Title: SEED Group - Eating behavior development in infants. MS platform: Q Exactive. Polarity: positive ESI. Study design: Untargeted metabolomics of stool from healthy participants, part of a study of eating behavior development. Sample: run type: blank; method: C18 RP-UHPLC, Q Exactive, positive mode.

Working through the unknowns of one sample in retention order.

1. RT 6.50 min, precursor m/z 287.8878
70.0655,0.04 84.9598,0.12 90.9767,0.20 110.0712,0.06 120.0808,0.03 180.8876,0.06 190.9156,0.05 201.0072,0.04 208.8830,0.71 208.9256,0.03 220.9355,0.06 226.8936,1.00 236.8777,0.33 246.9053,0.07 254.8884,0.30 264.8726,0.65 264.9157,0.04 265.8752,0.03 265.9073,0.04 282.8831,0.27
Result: Likely inorganic or metal-containing ion.

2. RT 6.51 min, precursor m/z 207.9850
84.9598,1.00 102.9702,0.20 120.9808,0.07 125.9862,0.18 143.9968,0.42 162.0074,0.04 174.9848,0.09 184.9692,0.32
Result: Likely inorganic or metal-containing ion.

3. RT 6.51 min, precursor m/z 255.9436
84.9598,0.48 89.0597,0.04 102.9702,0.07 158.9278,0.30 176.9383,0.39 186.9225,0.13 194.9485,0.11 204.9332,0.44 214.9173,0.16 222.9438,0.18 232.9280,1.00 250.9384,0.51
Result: Likely inorganic or metal-containing ion.

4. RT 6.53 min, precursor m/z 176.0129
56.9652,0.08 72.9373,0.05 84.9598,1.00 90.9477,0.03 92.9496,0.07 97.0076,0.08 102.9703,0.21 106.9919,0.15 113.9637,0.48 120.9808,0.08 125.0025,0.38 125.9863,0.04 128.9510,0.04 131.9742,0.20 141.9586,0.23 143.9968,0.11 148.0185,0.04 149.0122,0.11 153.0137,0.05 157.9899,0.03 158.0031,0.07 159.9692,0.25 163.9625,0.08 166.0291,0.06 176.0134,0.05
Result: Likely inorganic or metal-containing ion.

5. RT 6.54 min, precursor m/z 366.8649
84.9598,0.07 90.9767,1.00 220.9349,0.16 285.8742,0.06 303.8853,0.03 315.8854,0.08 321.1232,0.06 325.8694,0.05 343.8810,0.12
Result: Likely inorganic or metal-containing ion.

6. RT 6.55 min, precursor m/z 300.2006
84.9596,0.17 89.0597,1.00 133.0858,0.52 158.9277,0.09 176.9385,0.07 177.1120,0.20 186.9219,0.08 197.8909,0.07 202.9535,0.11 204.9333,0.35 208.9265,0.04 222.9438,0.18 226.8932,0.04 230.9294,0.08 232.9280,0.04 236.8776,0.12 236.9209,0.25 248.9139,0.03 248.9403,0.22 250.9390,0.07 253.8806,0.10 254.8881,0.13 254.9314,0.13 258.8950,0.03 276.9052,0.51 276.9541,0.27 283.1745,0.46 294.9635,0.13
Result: Best ion formula, uncertain: C12H30NO7+. A better scan would help confirm this. Some main peaks are unassigned, so the spectrum may be mixed.

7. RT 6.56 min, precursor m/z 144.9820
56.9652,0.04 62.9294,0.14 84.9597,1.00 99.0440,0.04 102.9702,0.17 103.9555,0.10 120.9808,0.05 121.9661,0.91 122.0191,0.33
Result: Likely inorganic or metal-containing ion.

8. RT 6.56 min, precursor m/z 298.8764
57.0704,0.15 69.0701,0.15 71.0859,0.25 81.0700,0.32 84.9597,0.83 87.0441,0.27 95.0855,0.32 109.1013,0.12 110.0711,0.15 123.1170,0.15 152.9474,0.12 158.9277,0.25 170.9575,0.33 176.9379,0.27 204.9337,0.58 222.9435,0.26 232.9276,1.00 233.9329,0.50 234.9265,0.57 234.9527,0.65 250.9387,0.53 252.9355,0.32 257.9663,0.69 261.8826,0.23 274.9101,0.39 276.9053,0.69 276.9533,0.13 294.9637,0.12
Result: Likely inorganic or metal-containing ion.

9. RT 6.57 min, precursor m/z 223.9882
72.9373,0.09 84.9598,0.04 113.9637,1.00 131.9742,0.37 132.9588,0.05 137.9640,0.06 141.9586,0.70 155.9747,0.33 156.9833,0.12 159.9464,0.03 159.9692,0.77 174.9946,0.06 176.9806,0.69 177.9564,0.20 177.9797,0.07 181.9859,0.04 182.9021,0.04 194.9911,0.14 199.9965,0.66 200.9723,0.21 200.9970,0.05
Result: Likely inorganic or metal-containing ion.

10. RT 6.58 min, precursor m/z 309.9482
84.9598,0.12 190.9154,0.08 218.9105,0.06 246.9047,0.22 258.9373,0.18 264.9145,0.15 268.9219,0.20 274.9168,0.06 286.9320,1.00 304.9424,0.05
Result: Likely inorganic or metal-containing ion.

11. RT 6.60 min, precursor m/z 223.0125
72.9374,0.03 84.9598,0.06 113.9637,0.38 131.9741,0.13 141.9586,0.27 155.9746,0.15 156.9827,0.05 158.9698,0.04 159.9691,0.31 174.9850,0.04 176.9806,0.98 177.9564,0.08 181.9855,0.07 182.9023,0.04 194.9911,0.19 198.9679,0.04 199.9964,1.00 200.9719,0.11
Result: Likely inorganic or metal-containing ion.

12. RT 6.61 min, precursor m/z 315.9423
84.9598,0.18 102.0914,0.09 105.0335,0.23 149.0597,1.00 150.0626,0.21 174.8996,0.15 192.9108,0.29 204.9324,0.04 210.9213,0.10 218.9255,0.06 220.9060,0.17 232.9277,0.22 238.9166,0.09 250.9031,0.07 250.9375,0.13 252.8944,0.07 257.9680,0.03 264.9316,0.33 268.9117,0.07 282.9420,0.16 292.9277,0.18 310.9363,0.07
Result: Likely inorganic or metal-containing ion.

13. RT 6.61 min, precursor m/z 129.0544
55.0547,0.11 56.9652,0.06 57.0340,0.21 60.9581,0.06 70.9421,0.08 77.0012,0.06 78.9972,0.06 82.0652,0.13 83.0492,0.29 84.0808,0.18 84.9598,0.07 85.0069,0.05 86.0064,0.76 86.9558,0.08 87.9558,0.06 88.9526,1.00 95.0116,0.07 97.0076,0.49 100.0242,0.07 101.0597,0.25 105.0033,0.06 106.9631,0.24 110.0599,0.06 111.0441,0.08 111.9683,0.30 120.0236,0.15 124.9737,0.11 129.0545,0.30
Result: Neutral losses: CO to 101.0597, CH2O2 to 83.0492, C2H2O3 to 55.0547. Small ions: 111.0441 C6H7O2+, 101.0597 C5H9O2+, 83.0492 C5H7O+, 57.0340 C3H5O+, 55.0547 C4H7+. No confident formula. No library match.

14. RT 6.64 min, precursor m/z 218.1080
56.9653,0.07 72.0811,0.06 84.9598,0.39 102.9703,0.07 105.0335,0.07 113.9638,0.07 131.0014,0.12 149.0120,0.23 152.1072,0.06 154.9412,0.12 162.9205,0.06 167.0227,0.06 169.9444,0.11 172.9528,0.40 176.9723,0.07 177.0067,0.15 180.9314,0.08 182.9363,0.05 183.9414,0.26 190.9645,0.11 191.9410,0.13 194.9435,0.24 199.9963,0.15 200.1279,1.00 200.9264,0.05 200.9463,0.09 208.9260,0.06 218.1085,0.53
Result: No confident formula. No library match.

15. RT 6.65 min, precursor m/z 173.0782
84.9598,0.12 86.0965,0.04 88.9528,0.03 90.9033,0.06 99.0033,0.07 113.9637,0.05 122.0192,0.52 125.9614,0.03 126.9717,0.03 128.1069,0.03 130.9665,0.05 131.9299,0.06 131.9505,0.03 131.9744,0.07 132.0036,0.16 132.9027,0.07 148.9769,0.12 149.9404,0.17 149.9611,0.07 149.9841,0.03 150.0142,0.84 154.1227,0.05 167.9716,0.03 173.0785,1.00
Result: Best ion formula, uncertain: C6H14NaO4+. This spectrum alone may not be enough to confirm it. Some main peaks are unassigned, so the spectrum may be mixed.

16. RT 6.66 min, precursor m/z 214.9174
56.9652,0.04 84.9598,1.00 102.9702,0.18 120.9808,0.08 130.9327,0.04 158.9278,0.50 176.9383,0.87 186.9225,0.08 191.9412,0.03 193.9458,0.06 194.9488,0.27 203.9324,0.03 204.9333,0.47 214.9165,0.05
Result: Likely inorganic or metal-containing ion.

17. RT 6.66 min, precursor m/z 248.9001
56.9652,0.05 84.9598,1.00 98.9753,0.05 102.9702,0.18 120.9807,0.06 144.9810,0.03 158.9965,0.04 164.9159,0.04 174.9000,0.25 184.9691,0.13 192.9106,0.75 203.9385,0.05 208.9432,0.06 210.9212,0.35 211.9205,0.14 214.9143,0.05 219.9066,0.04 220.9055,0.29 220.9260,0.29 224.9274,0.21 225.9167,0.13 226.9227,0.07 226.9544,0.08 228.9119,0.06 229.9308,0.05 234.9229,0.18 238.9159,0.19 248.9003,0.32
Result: Likely inorganic or metal-containing ion.

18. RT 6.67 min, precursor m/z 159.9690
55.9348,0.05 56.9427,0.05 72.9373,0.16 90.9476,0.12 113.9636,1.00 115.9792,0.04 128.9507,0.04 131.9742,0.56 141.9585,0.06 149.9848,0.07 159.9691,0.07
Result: Likely inorganic or metal-containing ion.

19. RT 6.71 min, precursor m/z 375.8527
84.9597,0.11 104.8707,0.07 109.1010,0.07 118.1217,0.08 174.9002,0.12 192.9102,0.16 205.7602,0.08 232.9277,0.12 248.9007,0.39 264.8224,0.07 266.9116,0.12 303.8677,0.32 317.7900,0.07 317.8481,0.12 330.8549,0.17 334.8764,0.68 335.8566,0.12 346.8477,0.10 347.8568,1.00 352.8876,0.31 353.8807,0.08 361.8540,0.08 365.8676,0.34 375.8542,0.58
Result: Likely inorganic or metal-containing ion.
